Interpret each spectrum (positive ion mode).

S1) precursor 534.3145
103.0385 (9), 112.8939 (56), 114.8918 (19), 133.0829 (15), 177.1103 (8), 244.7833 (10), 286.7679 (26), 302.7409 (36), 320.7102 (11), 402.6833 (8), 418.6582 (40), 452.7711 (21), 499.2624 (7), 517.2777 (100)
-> Low-mass fragments fit 103.0385 C4H7O3+. It comes off at 0.4 min.

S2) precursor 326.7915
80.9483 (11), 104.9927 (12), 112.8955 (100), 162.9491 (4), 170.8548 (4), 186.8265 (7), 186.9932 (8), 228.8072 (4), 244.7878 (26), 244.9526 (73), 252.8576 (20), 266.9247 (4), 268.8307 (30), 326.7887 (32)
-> Reads as inorganic or metal-containing ion. (p = 0.65). It comes off at 0.4 min.

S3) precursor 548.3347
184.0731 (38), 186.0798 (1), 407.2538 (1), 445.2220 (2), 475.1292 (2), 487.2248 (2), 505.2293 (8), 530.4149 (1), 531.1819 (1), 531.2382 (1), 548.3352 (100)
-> Best ion formula, uncertain: C27H51NO8P+. (p = 0.82). It comes off at 1.3 min.
Peak assignments: 184.0731 = C5H15NO4P+; 548.3352 = C27H51NO8P+ precursor

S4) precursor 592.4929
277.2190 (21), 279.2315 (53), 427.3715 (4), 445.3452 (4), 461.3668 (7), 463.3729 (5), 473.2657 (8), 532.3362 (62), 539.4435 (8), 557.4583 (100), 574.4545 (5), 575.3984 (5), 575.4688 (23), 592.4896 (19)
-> Best ion formula, uncertain: C36H66NO5+. A better scan would help confirm this. (p = 0.63). It comes off at 1.9 min.
Peak assignments: 279.2315 = C18H31O2+; 539.4435 = C36H59O3+; 557.4583 = C36H61O4+; 575.4688 = C36H63O5+; 592.4896 = C36H66NO5+ precursor

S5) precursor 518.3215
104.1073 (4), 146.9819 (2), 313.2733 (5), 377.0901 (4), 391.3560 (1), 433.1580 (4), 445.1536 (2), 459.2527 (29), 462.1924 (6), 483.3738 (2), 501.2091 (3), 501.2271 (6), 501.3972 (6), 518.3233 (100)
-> The ion is C24H50NNaO7P+. It comes off at 2.3 min.

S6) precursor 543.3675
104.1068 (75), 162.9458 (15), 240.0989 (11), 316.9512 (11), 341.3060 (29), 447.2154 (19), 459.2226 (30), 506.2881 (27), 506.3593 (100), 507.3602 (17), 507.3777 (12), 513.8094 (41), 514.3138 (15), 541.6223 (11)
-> Low-mass fragments fit 104.1068 C5H14NO+. It comes off at 2.4 min.

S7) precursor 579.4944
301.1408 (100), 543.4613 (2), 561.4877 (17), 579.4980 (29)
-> Candidate ion formulas, none certain: C31H67N2O7+ 0.12. It comes off at 3.2 min.

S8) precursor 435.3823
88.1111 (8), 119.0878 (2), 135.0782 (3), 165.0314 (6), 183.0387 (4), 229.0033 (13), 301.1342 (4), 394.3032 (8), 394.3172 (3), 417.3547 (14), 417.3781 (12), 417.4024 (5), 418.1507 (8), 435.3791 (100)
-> Low-mass fragments fit 88.1111 C5H14N+. It comes off at 4.0 min.

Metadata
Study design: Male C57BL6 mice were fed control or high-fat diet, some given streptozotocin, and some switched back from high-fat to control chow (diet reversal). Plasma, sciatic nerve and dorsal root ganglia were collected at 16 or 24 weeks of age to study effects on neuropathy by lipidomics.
Run type: pooled QC
Data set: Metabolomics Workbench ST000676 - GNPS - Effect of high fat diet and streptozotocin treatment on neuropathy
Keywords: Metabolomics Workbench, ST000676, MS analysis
